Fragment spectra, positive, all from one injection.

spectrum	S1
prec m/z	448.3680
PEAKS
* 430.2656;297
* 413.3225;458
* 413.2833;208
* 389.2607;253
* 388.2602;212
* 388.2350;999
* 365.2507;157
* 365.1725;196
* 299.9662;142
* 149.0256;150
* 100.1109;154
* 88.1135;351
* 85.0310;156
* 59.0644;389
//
Unknown. tR 2.4 min.

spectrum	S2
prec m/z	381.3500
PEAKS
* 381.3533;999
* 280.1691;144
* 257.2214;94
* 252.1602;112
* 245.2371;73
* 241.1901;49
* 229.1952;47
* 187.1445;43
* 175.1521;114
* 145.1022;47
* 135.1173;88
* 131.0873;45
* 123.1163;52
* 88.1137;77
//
Fragments with one fitting formula: 145.1022 C11H13+, 135.1173 C10H15+, 123.1163 C9H15+. tR 5.7 min.

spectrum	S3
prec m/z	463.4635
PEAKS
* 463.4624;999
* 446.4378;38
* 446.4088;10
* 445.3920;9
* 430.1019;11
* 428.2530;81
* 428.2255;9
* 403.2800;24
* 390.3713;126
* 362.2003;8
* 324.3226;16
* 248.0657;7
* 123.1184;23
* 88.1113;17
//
Neutral losses: NH3 to 446.4378. Fragments with one fitting formula: 88.1113 C5H14N+. tR 4.5 min.

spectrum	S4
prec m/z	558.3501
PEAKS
* 558.3541;999 C29H53NO7P+ (precursor)
* 540.3414;101
* 523.0909;7
* 515.3083;9
* 505.0646;7
* 497.3009;22 C27H46O6P+ loss of C2H7NO
* 475.0186;29
* 462.9871;23
* 444.9778;11
* 432.9325;9
* 417.3351;221 C27H45O3+
* 386.3390;17
* 373.2365;14 C16H38O7P+
* 343.3018;23 C24H39O+
//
Ion formula C29H53NO7P+; adduct and structure open. Class: Glycerophospholipids. This scan alone may not settle the call. tR 2.5 min.

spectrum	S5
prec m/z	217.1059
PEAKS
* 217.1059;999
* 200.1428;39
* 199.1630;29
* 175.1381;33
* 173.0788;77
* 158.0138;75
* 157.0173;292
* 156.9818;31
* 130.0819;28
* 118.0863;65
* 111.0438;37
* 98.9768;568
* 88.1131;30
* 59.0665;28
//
No annotation. tR 0.2 min.

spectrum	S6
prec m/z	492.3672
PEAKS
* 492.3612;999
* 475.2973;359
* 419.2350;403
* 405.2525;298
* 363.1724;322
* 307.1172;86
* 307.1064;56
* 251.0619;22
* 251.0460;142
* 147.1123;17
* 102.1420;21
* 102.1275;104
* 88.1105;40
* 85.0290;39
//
Fragments with one fitting formula: 102.1275 C6H16N+, 85.0290 C4H5O2+. tR 1.4 min.

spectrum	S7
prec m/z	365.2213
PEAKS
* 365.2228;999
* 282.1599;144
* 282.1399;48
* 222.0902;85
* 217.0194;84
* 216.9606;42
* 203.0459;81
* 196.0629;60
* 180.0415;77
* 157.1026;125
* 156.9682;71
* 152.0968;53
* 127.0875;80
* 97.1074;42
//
Fragments with one fitting formula: 157.1026 C12H13+, 127.0875 C6H11N2O+. tR 3.4 min.

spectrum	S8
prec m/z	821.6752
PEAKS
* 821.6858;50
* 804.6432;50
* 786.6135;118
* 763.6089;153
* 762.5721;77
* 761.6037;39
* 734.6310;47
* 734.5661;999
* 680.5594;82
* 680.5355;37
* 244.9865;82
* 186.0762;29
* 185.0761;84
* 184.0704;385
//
Ion formula C45H94N2O8P+; adduct and structure open. tR 6.7 min.

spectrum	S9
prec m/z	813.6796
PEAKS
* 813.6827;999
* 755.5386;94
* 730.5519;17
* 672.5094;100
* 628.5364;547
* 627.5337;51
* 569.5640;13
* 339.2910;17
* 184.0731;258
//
Ion formula probably C47H94N2O6P+. tR 5.7 min.

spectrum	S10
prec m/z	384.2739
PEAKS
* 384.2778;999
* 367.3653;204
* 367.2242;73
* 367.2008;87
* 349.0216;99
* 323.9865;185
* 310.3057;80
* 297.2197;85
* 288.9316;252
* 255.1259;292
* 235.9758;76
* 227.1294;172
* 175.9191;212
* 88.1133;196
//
Fragments with one fitting formula: 88.1133 C5H14N+. tR 3.7 min.

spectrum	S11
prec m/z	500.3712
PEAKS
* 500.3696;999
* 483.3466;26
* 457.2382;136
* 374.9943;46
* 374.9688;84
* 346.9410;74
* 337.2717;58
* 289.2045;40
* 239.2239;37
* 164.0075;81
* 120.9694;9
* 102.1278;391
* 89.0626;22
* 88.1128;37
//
Fragments with one fitting formula: 102.1278 C6H16N+, 88.1128 C5H14N+. tR 1.2 min.

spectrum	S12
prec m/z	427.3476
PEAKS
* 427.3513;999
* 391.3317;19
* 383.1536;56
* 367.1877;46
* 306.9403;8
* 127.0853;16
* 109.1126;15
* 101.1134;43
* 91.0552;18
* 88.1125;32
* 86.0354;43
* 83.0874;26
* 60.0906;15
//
Fragments with one fitting formula: 91.0552 C7H7+, 88.1125 C5H14N+. Commonly read as 91.0552 (benzyl or tropylium), though other structures fit. tR 1.4 min.

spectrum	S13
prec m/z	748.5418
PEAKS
* 748.5314;999
* 690.5096;8
* 633.5808;11
* 622.4873;10
* 607.4728;8
* 563.5032;370 C36H67O4+
* 341.0944;8
* 184.0735;115 C5H15NO4P+
//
Tentatively the lipid PS O-34:1 (C40H78NO9P, [M+H]+). This scan alone may not settle the call. tR 5.4 min.

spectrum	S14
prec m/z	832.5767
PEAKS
* 832.5856;999 C46H84NNaO8P+ (precursor)
* 814.6866;18
* 814.6473;10
* 774.6001;208
* 773.5063;109 C43H75NaO8P+ loss of C3H9N
* 745.5560;80
* 653.5463;22
* 652.6033;10
* 649.5135;86
* 647.5944;21
* 633.5773;27
* 604.5391;85
* 603.5289;23
* 184.0735;102
//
Ion formula probably C46H84NNaO8P+. Class: Glycerophospholipids. This scan alone may not settle the call. tR 7.0 min.

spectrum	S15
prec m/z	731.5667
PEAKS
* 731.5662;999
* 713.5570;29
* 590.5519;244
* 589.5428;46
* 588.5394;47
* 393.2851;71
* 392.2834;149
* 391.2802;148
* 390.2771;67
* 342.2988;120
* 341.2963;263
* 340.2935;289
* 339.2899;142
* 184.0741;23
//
Neutral losses: H2O to 713.5570, C2H8NO4P to 590.5519. tR 7.3 min.

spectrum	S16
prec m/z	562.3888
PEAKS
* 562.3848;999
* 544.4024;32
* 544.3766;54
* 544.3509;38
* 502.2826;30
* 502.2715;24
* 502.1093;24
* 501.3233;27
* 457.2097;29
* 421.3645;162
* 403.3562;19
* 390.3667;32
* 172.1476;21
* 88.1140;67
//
Ion formula probably C29H57NO7P+. This scan alone may not settle the call. tR 3.8 min.

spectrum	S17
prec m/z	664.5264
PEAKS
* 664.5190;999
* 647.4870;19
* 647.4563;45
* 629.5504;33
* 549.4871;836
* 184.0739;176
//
Tentative formulas, best first: C36H75NO7P+ (80% of fragment height); C43H70NO4+ (73% of fragment height). tR 5.7 min.

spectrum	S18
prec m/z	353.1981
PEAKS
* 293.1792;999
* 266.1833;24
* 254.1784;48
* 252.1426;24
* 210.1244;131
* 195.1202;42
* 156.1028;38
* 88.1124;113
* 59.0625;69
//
Neutral losses: C2H4O2 to 293.1792. Fragments with one fitting formula: 88.1124 C5H14N+. tR 1.6 min.

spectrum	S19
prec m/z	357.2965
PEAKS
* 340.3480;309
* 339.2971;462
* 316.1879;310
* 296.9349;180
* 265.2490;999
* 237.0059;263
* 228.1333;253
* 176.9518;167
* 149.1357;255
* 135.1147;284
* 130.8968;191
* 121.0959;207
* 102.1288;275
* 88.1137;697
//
Ion formula probably C21H41O4+. This scan alone may not settle the call. Much of the strong signal is not assigned to this ion. tR 2.7 min.

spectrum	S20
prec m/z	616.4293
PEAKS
* 616.4309;999 C31H64NNaO7P+ (precursor)
* 581.3827;12
* 557.4112;6
* 557.3610;222 C28H55NaO7P+ loss of C3H9N
* 503.4620;11 C30H64O3P+
* 503.4423;8
* 415.2696;7
* 411.3821;19 C26H51O3+
* 411.3672;7
* 226.1388;7
* 104.1073;9 C5H14NO+
* 59.0634;12
//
Ion formula probably C31H64NNaO7P+. This ion alone may not settle the call. tR 4.8 min.

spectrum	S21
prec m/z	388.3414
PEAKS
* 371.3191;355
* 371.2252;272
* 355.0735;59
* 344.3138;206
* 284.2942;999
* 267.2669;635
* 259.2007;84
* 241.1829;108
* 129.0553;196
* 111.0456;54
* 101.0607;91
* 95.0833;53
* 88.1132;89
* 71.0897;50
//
Fragments with one fitting formula: 129.0553 C6H9O3+, 101.0607 C5H9O2+, 88.1132 C5H14N+. tR 5.5 min.

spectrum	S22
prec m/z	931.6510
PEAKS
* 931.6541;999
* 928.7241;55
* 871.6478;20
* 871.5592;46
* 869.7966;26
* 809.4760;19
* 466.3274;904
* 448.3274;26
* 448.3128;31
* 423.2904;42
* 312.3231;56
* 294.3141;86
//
Probably LPE O-18:1, C23H48NO6P, as [2M+H]+. This ion alone may not settle the call. tR 2.9 min.

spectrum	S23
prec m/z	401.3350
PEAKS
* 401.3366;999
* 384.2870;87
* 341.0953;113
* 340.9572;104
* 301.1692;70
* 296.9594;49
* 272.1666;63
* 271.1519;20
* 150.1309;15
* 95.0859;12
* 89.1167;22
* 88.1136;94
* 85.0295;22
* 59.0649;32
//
Fragments with one fitting formula: 95.0859 C7H11+, 85.0295 C4H5O2+. tR 1.2 min.

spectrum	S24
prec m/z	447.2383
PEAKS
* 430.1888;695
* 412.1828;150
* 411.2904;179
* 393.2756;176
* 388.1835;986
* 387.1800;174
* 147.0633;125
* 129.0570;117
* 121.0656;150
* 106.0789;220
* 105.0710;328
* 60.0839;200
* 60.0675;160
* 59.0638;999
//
Fragments with one fitting formula: 121.0656 C8H9O+, 105.0710 C8H9+. tR 0.5 min.

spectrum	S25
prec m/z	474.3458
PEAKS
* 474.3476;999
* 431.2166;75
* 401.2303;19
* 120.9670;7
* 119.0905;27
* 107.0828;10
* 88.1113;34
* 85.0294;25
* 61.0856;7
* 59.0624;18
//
Fragments with one fitting formula: 88.1113 C5H14N+, 85.0294 C4H5O2+. tR 1.3 min.

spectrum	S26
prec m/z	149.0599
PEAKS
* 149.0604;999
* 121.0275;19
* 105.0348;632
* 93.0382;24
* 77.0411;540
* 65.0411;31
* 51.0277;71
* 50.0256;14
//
Ion formula probably C9H9O2+. May be an in-source fragment. tR 0.6 min.

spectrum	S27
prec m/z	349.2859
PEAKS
* 349.2849;999 C21H37N2O2+ (precursor)
* 332.2427;20
* 332.0033;38
* 314.9314;17
* 296.9202;22
* 276.1954;318 C17H26NO2+ loss of C4H11N
* 266.1804;16
* 258.1856;31
* 230.1856;13
* 228.9492;13
* 210.1476;43
* 123.1168;59 C9H15+
* 98.9822;16
* 81.0730;17
//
Likely formula C21H36N2O2 ([M+H]+, ion C21H37N2O2+). This scan alone may not settle the call. tR 0.7 min.

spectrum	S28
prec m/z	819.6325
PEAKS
* 816.9661;29
* 761.5867;999 C46H82O6P+ loss of C2H6N2
* 760.6155;27
* 760.5790;140 C46H81O6P+•
* 678.5518;327
* 185.0746;39
* 184.0734;373 C5H15NO4P+
//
Tentatively the lipid SM 43:6;O2 (C48H87N2O6P, [M+H]+). tR 6.7 min.

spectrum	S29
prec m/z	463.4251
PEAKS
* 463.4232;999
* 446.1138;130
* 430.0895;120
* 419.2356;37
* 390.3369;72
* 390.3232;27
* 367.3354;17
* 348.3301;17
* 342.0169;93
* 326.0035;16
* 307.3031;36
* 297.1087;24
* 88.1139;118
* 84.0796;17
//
Unknown. tR 3.8 min.

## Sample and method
Organism: Mus musculus
Genotype: db/db
Material: sciatic nerve
Enos background: +/+
Health: diabetic
Title: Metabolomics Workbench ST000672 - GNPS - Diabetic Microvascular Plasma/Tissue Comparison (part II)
